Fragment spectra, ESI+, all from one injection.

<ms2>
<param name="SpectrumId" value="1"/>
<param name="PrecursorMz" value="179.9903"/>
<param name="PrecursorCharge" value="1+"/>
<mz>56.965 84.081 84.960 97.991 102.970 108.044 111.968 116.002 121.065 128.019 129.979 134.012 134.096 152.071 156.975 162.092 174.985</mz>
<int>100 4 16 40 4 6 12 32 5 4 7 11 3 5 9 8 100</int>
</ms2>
Reads as calcium adduct ion (CaC5H6N3S+). Confidence 0.62. Elutes at 314 s.

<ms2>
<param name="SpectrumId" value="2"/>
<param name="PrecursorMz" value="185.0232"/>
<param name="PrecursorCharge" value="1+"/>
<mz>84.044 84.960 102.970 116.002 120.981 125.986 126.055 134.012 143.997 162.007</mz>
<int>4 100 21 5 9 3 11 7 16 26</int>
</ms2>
Reads as calcium adduct ion (CaC5H9N2O3+). Confidence 0.93. Elutes at 312 s.

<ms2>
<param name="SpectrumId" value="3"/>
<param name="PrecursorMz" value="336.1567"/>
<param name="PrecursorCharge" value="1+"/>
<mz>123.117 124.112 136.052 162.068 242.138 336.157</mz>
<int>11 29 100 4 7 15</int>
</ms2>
Tentative composition C15H27ClNO5+. Confidence 0.50. Elutes at 315 s.
Chance of each structure for C15H26ClNO5 [M+H]+: CC1(C)CC(OC(=O)CCC(=O)O)CC(C)(C)N1OCCCl (in silico) (15%); other (85%)
Fragment ions: 336.157: C15H27ClNO5+ (precursor); 242.138: C12H20NO4+ (loss of C3H7ClO); 162.068: C7H13ClNO+ (loss of C8H14O4); 136.052: C5H11ClNO+; 124.112: C8H14N+; 123.117: C9H15+

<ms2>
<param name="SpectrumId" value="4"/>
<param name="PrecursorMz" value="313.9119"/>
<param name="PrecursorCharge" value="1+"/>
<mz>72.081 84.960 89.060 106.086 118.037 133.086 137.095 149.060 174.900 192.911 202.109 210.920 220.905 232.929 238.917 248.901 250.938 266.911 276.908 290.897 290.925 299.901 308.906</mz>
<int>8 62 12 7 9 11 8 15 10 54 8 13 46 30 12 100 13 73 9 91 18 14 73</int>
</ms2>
Likely inorganic or metal-containing ion. Confidence 0.80. Elutes at 315 s.

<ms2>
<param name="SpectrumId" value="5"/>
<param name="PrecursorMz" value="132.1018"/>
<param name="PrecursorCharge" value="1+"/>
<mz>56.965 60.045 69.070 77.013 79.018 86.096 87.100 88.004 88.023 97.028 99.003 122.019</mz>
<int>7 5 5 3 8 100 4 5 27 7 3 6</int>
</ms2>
Tentatively Leucine, CC(C)CC(N)C(=O)O or a related isomer (C6H13NO2, [M+H]+). Likely class: Carboxylic acids and derivatives. Confidence 0.50. Elutes at 316 s.
Chance of each structure for C6H13NO2 [M+H]+: Leucine, CC(C)CC(N)C(=O)O (50%); Isoleucine, CCC(C)C(N)C(=O)O (8%); Norleucine, CCCCC(N)C(=O)O (3%); other (39%)
Fragment ions: 86.096: C5H12N+ (loss of CH2O2); 69.070: C5H9+ (loss of CH5NO2); 60.045: C2H6NO+ (loss of C4H8O)

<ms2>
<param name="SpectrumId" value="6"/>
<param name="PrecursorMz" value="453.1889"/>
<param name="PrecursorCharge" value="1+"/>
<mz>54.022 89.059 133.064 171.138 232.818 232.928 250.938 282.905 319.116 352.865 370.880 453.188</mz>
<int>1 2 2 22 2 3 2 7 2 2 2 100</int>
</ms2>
Ion C24H30NaO7+, likely [M+Na]+ of C24H30O7; structure open. Another ion of the same compound would help confirm this. Confidence 0.80. Elutes at 310 s.
Fragment ions: 453.188: C24H30NaO7+ (precursor); 171.138: C10H19O2+

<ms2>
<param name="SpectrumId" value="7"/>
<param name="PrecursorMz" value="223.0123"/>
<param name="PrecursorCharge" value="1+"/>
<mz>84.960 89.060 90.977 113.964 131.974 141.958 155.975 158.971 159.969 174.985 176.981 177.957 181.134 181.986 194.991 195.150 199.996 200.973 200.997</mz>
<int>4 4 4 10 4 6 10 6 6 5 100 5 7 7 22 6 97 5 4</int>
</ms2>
Likely metal adduct ion. Confidence 0.56. Elutes at 312 s.

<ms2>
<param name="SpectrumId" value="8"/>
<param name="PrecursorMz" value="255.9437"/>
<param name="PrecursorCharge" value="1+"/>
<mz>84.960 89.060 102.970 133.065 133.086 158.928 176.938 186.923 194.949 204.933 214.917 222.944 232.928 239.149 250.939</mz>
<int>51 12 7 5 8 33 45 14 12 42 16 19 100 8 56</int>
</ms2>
Likely inorganic or metal-containing ion. Confidence 0.80. Elutes at 308 s.

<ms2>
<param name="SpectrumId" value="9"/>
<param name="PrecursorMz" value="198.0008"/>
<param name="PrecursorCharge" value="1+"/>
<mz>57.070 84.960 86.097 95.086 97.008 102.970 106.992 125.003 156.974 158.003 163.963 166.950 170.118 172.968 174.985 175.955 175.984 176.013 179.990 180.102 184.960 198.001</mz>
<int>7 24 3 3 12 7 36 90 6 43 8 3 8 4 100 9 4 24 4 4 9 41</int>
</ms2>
No annotation. Elutes at 311 s.

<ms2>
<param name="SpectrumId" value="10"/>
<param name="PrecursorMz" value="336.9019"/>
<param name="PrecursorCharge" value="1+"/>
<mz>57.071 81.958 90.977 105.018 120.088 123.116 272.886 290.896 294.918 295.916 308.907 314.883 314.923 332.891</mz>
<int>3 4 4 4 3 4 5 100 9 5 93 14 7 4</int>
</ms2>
Likely inorganic or metal-containing ion. Confidence 0.80. Elutes at 310 s.

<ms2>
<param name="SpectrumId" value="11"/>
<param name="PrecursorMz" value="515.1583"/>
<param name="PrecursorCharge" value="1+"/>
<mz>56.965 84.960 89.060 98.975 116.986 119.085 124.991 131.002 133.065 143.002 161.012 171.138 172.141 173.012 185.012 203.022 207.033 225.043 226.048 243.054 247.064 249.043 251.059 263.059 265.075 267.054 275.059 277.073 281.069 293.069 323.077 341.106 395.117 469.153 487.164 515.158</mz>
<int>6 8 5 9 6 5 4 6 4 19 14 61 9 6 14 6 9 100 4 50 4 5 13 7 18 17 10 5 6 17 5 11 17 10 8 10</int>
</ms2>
Losses from the precursor: CH2O2 to 469.153. By mass alone: 171.138 C10H19O2+, 119.085 C9H11+, 89.060 C4H9O2+. Elutes at 312 s.

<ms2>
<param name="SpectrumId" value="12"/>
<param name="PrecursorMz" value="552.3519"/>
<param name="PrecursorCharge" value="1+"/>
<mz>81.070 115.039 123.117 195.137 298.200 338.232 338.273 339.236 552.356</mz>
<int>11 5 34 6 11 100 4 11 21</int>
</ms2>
By mass alone: 123.117 C9H15+, 81.070 C6H9+. Elutes at 315 s.

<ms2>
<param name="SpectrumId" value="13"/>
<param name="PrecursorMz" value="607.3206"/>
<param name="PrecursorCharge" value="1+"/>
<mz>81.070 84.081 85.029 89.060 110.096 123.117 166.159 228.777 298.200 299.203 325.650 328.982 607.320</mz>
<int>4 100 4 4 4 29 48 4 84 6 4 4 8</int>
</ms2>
By mass alone: 166.159 C11H20N+, 123.117 C9H15+, 84.081 C5H10N+. Commonly read as 84.081 (lysine or pipecolate immonium), though other structures fit. Elutes at 309 s.

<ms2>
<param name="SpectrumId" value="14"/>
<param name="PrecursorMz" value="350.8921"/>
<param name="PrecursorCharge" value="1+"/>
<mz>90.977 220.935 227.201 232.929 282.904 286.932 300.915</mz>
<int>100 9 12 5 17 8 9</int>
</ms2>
Likely inorganic or metal-containing ion. Confidence 0.80. Elutes at 314 s.

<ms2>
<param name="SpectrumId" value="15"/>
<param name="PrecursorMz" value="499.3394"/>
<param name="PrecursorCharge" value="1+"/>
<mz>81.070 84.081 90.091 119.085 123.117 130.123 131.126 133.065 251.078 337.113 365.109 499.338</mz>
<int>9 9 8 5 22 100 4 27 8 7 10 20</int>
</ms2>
Tentative composition C29H48NaO5+. This spectrum alone may not be enough to confirm it. Some main peaks are unassigned, so the spectrum may be mixed. Elutes at 312 s.

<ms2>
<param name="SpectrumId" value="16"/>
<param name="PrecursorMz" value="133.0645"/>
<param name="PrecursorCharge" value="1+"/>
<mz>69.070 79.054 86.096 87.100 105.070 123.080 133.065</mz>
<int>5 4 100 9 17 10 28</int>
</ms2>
Losses from the precursor: CO to 105.070. By mass alone: 105.070 C8H9+, 86.096 C5H12N+, 69.070 C5H9+. Commonly read as 86.096 (leucine or isoleucine immonium), though other structures fit. Elutes at 313 s.

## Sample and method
Acquired on: Q Exactive
Study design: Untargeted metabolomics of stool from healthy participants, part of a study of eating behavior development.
Method: C18 RP-UHPLC, Q Exactive, positive mode
Run type: blank
Title: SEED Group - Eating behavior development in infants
